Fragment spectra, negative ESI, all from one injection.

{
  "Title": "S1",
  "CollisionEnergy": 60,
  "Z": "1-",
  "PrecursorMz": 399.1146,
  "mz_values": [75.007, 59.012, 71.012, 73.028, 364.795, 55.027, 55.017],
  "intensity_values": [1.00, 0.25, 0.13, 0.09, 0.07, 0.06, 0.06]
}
The ion is C14H23O13-. This scan alone may not settle the call. Some main peaks are unassigned, so the spectrum may be mixed. Observed at 126 s.

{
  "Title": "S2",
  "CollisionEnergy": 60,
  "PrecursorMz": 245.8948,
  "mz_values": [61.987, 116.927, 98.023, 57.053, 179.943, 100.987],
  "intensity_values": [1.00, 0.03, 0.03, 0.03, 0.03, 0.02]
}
Reads as inorganic or metal-containing ion. This scan alone may not settle the call. (p = 0.78). Observed at 113 s.

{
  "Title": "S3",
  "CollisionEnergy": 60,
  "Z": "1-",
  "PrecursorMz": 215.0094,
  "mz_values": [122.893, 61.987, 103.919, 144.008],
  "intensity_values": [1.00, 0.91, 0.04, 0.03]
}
Reads as inorganic or metal-containing ion. (p = 0.80) The spectrum may be mixed. Observed at 123 s.

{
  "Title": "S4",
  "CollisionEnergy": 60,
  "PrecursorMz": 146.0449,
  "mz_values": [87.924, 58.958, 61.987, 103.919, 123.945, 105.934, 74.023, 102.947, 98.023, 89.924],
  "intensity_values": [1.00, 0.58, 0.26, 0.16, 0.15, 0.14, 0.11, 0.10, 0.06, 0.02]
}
Reads as inorganic or metal-containing ion. (p = 0.80). Observed at 111 s.

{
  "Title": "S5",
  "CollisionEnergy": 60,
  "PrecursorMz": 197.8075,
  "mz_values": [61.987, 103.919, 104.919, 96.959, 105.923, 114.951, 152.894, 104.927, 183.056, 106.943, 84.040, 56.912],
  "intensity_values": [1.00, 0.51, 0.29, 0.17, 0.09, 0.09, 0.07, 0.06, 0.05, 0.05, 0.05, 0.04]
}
Reads as inorganic or metal-containing ion. (p = 0.80). Observed at 119 s.

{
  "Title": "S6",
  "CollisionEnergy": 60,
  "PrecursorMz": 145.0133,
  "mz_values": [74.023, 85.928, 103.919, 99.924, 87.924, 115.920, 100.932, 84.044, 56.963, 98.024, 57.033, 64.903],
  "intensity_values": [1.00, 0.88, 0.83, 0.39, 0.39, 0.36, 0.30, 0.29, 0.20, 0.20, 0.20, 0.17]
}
Reads as inorganic or metal-containing ion. (p = 0.80). Observed at 122 s.

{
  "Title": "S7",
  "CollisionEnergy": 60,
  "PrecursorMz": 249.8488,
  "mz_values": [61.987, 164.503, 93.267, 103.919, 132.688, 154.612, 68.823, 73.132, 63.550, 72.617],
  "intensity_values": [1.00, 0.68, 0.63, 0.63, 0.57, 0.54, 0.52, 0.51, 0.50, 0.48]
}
Reads as inorganic or metal-containing ion. This scan alone may not settle the call. (p = 0.78). Observed at 121 s.

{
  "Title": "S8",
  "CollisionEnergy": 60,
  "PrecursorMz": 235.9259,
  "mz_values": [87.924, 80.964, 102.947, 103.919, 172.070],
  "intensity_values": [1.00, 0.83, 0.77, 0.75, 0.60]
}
Reads as inorganic or metal-containing ion. (p = 0.65). Observed at 124 s.

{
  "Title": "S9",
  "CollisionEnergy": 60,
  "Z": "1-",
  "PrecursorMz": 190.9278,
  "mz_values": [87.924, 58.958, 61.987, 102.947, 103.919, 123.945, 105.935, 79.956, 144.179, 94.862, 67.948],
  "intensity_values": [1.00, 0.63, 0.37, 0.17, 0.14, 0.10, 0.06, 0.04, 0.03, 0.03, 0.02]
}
Reads as inorganic or metal-containing ion. (p = 0.80). Observed at 115 s.

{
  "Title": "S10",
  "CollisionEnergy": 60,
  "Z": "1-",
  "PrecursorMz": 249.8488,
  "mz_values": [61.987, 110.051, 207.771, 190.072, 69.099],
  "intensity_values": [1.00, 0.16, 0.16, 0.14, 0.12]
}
Reads as inorganic or metal-containing ion. This scan alone may not settle the call. (p = 0.78). Observed at 109 s.

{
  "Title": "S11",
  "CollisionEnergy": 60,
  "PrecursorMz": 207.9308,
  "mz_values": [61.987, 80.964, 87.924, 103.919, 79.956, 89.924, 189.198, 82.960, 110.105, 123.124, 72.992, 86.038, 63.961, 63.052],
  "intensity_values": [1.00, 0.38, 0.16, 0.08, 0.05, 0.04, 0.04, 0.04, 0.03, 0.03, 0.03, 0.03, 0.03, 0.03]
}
Reads as inorganic or metal-containing ion. (p = 0.80). Observed at 132 s.

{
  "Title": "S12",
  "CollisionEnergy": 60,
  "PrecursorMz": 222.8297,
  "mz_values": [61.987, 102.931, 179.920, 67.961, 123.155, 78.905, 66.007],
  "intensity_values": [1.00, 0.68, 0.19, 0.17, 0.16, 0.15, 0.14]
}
Reads as inorganic or metal-containing ion. (p = 0.65). Observed at 107 s.

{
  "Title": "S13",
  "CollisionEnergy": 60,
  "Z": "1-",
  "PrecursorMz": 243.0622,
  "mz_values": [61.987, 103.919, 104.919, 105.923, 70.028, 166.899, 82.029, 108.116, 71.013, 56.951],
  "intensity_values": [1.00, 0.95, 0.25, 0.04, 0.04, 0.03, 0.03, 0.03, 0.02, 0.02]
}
Reads as inorganic or metal-containing ion. (p = 0.80). Observed at 128 s.

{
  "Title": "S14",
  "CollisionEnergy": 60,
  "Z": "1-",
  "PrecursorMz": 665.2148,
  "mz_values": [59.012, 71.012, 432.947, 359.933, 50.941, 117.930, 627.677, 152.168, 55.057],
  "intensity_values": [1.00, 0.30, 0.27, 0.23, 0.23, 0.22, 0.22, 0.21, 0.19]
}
Ion formula probably C24H41O21-. Observed at 128 s.

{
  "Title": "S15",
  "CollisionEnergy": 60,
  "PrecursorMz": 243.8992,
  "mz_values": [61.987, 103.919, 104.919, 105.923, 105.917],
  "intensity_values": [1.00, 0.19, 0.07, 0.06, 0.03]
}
Reads as inorganic or metal-containing ion. This scan alone may not settle the call. (p = 0.78). Observed at 117 s.

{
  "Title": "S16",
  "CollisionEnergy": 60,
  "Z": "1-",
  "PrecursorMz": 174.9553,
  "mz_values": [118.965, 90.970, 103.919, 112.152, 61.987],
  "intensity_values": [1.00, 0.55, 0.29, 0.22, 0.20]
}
Reads as inorganic or metal-containing ion. (p = 0.65). Observed at 115 s.

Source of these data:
Source: Rattus norvegicus
MS platform: Thermo Q Exactive Orbitrap
Preparation in this study: Feces (100 mg) extracted with 75% methanol, sonicated, centrifuged and filtered; reversed-phase UPLC HSS T3 column, Thermo Q Exactive Orbitrap.
Health: healthy control
Treatment: normal saline (control)
Material: feces
Run details: duration: 2 weeks; chromatography: Reversed phase; ACQUITY UPLC HSS T3 (100 x 2.1mm, 1.8um)
Project: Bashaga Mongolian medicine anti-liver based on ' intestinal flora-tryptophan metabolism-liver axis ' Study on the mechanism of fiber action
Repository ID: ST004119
